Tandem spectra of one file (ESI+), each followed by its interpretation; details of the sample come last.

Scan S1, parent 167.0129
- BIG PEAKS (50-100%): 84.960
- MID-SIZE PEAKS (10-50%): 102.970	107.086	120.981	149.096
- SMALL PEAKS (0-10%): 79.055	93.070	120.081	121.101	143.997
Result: Reads as calcium adduct ion (CaC5H7N2O2+). This scan alone may not settle the call. (p = 0.87). It comes off at 286 s.

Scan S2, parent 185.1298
- BIG PEAKS (50-100%): 126.091 [C7H12NO+]
- MID-SIZE PEAKS (10-50%): 125.107 [C7H13N2+]	143.118 [C7H15N2O+]	185.129 [precursor]
- SMALL PEAKS (0-10%): 83.086 [C6H11+]	84.960	98.060 [C5H8NO+]	100.076 [C5H10NO+]	107.086 [C8H11+]	121.101
Result: [M+H]+ of C9H16N2O2; a weak lead is N-[3-(2-oxopyrrolidin-1-yl)propyl]acetamide, CC(=O)NCCCN1CCCC1=O or something close to it. (p = 0.52). It comes off at 287 s.
Possible structures for C9H16N2O2 [M+H]+ (probability): 45% N-[3-(2-oxopyrrolidin-1-yl)propyl]acetamide, CC(=O)NCCCN1CCCC1=O; 55% something else

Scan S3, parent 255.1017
- BIG PEAKS (50-100%): 105.034 [C7H5O+ benzoyl]	209.096 [C15H13O+]
- MID-SIZE PEAKS (10-50%): 81.070 [C6H9+]	93.070 [C7H9+]	145.101	147.117	159.117	161.133	177.055 [C10H9O3+ (*C(=O)c1cccc(C(C)C(=O)O)c1)]	255.102 [precursor]
Result: [M+H]+ of C16H14O3, probably Ketoprofen, CC(C(=O)O)c1cccc(C(=O)c2ccccc2)c1. (p = 0.70). It comes off at 288 s.
Possible structures for C16H14O3 [M+H]+ (probability): 70% Ketoprofen, CC(C(=O)O)c1cccc(C(=O)c2ccccc2)c1; 30% something else

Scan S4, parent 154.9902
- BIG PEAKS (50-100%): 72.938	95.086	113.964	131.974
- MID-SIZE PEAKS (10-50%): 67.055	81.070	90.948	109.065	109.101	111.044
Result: Reads as iron adduct ion (FeC4H7N2O+). (p = 0.95). It comes off at 293 s.

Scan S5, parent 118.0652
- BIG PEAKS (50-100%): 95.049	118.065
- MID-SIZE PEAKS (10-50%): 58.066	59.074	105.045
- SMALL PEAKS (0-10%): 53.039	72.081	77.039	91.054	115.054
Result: Composition C8H8N+; not identified further. It comes off at 296 s.

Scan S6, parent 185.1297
- BIG PEAKS (50-100%): 126.091 [C7H12NO+]
- MID-SIZE PEAKS (10-50%): 125.107 [C7H13N2+]	143.118 [C7H15N2O+]	185.129 [precursor]
- SMALL PEAKS (0-10%): 83.086 [C6H11+]	93.070	98.060 [C5H8NO+]	100.076 [C5H10NO+]	107.086 [C8H11+]	121.101
Result: Ion C9H17N2O2+, likely [M+H]+ of C9H16N2O2; structure open. (p = 0.87). It comes off at 298 s.
Possible structures for C9H16N2O2 [M+H]+ (probability): 43% N-[3-(2-oxopyrrolidin-1-yl)propyl]acetamide, CC(=O)NCCCN1CCCC1=O; 57% something else

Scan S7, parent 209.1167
- BIG PEAKS (50-100%): 84.960
- MID-SIZE PEAKS (10-50%): 93.070 [C7H9+]	135.044 [C8H7O2+]	143.997	145.102 [C11H13+]	149.060 [C9H9O2+]	149.096 [C10H13O+]	163.112 [C11H15O+]	191.107 [C12H15O2+]	209.116 [precursor]
Result: Ion C12H17O3+, likely [M+H]+ of C12H16O3; structure open. (p = 0.70). It comes off at 303 s.

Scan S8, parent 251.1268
- BIG PEAKS (50-100%): 209.118 [C12H17O3+]
- MID-SIZE PEAKS (10-50%): 79.055 [C6H7+]	81.070 [C6H9+]	95.085 [C7H11+]	129.070 [C10H9+]	149.024 [C8H5O3+]	153.055 [C8H9O3+]	251.125
- SMALL PEAKS (0-10%): 91.054 [C7H7+]	131.086 [C10H11+]
Result: Ion C14H19O4+, likely [M+H]+ of C14H18O4; structure open. This scan alone may not settle the call. (p = 0.75). It comes off at 303 s.

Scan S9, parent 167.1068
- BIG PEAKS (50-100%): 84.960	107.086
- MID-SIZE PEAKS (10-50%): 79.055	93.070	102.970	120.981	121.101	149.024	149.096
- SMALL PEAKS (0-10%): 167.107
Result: Composition C10H15O2+; not identified further. Some main peaks are unassigned, so the spectrum may be mixed. It comes off at 307 s.

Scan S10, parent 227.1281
- BIG PEAKS (50-100%): 81.070 [C6H9+]	114.066	121.101	163.112 [C11H15O+]	191.107 [C12H15O2+]
- MID-SIZE PEAKS (10-50%): 93.070 [C7H9+]	145.101 [C11H13+]	149.096 [C10H13O+]	167.070 [C9H11O3+]	209.117 [C12H17O3+]
Result: Tentative composition C12H19O4+. (p = 0.90). It comes off at 308 s.

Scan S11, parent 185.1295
- BIG PEAKS (50-100%): 126.091 [C7H12NO+]
- MID-SIZE PEAKS (10-50%): 125.107 [C7H13N2+]	143.118 [C7H15N2O+]	185.129 [precursor]
- SMALL PEAKS (0-10%): 83.086	98.060 [C5H8NO+]	100.076 [C5H10NO+]	107.086 [C8H11+]	117.980	121.101
Result: Ion C9H17N2O2+, likely [M+H]+ of C9H16N2O2; structure open. (p = 0.87). It comes off at 309 s.
Possible structures for C9H16N2O2 [M+H]+ (probability): 43% N-[3-(2-oxopyrrolidin-1-yl)propyl]acetamide, CC(=O)NCCCN1CCCC1=O; 57% something else

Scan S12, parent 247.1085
- BIG PEAKS (50-100%): 91.054 [C7H7+ benzyl/tropylium]	124.087	129.066 [C5H9N2O2+ (*NC1CCC(=O)NC1=O)]
- MID-SIZE PEAKS (10-50%): 84.045 [C4H6NO+]	136.076 [C8H10NO+ (*NC(=O)Cc1ccccc1)]
- SMALL PEAKS (0-10%): 83.061 [C4H7N2+]	102.055 [C4H8NO2+]	130.050 [C5H8NO3+]	130.064	148.087
Result: [M+H]+ of C13H14N2O3, probably Antineoplaston A10, O=C1CCC(NC(=O)Cc2ccccc2)C(=O)N1. Class: Carboxylic acids and derivatives. (p = 0.78). It comes off at 310 s.
Possible structures (probability): 78% Antineoplaston A10, O=C1CCC(NC(=O)Cc2ccccc2)C(=O)N1 as [M+H]+; 14% Phenylacetylglutamine, NC(=O)CCC(NC(=O)Cc1ccccc1)C(=O)O as [M+H-H2O]+; 8% something else

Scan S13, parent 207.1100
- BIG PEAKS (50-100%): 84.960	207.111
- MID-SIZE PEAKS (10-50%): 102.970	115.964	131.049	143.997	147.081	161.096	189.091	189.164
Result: Composition C9H16N2NaO2+; not identified further. This ion alone may not settle the call. Some main peaks are unassigned, so the spectrum may be mixed. It comes off at 313 s.

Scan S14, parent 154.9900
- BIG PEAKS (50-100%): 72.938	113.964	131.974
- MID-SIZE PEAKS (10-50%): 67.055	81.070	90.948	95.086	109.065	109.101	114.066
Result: Reads as iron adduct ion (FeC4H7N2O+). (p = 0.95). It comes off at 314 s.

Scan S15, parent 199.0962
- BIG PEAKS (50-100%): 74.097	93.070 [C7H9+]	135.081 [C9H11O+]	153.091 [C9H13O2+]	163.076 [C10H11O2+]	181.086 [C10H13O3+]
- MID-SIZE PEAKS (10-50%): 91.054 [C7H7+]	100.076	107.086 [C8H11+]	117.070 [C9H9+]
Result: Ion C10H15O4+, likely [M+H]+ of C10H14O4; structure open. (p = 0.87). It comes off at 316 s.

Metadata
Source: Homo sapiens
Instrument: Q Exactive
Clinical group: healthy
Method: C18 positive ESI, Q Exactive
Material: urine
Extract: methanol
Study: Amerindians UrbanizationGradient
Repository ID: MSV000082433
